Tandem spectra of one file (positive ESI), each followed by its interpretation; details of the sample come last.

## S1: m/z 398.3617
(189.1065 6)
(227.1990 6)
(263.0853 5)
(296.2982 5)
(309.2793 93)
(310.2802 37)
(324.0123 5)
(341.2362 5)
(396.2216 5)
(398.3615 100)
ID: The ion is C24H48NO3+. A better scan would help confirm this. Estimated probability 0.91. Retention time: 6.2 min.
Annotated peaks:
  227.1990 C14H27O2+ (loss of C10H21NO)
  309.2793 C20H37O2+ (loss of C4H11NO)
  398.3615 C24H48NO3+ precursor

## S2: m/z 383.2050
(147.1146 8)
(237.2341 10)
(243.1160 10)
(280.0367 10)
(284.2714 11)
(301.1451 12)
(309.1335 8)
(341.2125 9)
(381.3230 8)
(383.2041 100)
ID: Best ion formula, uncertain: C18H32NaO7+. A better scan would help confirm this. Retention time: 6.3 min.

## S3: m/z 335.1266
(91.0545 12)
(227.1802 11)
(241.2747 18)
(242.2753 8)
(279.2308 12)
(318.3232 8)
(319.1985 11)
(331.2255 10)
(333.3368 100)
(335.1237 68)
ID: Best ion formula, uncertain: C19H20NaO4+. Some main peaks are unassigned, so the spectrum may be mixed. Retention time: 6.2 min.

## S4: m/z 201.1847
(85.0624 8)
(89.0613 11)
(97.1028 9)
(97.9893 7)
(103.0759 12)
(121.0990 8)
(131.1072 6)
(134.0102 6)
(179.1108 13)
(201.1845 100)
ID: Ion C12H25O2+, likely [M+H]+ of C12H24O2; structure open. Retention time: 6.3 min.

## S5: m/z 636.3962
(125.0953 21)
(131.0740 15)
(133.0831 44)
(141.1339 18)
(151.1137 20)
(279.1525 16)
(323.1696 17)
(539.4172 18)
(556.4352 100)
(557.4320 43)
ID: Best ion formula, uncertain: C28H62NO12S+. A better scan would help confirm this. Retention time: 6.2 min.

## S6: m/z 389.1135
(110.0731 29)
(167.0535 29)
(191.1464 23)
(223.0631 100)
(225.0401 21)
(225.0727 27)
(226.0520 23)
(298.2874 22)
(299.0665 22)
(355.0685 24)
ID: Best ion formula, uncertain: C22H17N2O5+. Retention time: 6.3 min.

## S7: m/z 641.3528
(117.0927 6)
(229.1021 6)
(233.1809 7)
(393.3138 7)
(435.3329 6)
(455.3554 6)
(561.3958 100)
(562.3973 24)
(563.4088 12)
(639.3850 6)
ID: Ion C28H58NaO12S+, likely [M+Na]+ of C28H58O12S; structure open. This ion alone may not settle the call. Estimated probability 0.79. Retention time: 6.2 min.
Annotated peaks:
  435.3329 C23H47O7+
  561.3958 C28H58NaO9+ (loss of SO3)

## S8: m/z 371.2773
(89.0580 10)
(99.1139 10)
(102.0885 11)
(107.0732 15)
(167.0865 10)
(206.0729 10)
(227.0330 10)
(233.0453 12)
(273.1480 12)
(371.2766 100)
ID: Best ion formula, uncertain: C19H40NaO5+. This ion alone may not settle the call. Retention time: 6.3 min.

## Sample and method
Sample origin: Homo sapiens
Instrument: maXis
Preparation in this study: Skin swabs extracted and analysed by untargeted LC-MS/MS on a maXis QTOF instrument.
Run details: clinical group: healthy; material: skin swab
Study: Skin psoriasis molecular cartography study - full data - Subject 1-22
